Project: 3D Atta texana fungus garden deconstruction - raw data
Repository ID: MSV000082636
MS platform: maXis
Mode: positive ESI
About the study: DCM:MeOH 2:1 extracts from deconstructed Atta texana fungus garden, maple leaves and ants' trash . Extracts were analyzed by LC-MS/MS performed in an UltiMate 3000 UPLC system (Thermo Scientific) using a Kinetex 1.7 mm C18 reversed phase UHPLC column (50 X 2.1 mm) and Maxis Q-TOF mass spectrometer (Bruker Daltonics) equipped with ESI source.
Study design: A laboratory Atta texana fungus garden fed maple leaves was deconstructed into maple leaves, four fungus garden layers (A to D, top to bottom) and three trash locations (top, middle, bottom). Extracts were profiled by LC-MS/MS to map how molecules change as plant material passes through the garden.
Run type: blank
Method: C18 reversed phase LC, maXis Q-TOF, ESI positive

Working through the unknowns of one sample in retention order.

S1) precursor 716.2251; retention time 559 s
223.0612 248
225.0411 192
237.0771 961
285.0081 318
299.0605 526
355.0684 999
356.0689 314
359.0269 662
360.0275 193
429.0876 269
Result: Likely siloxane background ion.

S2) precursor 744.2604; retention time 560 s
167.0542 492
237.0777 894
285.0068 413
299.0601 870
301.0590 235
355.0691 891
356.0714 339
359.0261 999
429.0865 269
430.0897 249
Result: Likely siloxane background ion.

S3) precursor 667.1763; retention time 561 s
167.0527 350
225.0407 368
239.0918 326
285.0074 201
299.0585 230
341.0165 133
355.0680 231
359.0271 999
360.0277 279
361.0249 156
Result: Likely siloxane background ion.

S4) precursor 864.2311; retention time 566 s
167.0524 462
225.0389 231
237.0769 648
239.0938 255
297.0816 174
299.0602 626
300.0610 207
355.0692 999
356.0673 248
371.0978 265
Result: Likely siloxane background ion.

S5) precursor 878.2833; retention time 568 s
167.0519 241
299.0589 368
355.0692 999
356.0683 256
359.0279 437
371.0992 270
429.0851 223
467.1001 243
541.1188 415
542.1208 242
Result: Likely siloxane background ion.

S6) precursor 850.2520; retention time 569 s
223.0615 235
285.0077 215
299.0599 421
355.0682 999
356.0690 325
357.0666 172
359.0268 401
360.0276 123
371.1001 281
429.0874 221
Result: Likely siloxane background ion.

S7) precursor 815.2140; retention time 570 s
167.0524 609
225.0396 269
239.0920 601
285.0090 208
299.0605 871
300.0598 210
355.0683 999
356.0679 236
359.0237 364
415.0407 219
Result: Likely siloxane background ion.

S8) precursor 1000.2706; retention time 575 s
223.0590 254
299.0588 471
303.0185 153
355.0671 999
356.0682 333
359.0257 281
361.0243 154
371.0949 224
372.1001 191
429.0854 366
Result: Likely siloxane background ion.

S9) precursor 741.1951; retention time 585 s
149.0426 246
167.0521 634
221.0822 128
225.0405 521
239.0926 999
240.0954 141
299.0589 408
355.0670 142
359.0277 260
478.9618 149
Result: Likely siloxane background ion.

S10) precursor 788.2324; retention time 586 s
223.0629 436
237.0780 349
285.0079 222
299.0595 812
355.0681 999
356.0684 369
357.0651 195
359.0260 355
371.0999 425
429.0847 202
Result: Likely siloxane background ion.

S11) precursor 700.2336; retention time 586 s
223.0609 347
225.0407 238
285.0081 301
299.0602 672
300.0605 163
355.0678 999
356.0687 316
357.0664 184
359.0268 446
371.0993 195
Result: Likely siloxane background ion.

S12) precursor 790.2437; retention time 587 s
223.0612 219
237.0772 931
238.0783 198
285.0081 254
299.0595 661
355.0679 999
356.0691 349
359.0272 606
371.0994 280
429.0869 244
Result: Likely siloxane background ion.

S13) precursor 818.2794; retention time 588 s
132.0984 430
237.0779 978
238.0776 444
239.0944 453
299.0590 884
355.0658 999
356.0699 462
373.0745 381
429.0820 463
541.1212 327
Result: Likely siloxane background ion.

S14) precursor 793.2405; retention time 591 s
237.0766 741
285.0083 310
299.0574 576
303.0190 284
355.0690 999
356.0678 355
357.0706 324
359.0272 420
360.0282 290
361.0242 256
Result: Likely siloxane background ion.

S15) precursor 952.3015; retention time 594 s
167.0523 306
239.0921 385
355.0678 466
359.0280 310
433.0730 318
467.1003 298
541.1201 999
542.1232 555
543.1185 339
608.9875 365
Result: Likely siloxane background ion. This scan alone may not settle the call.
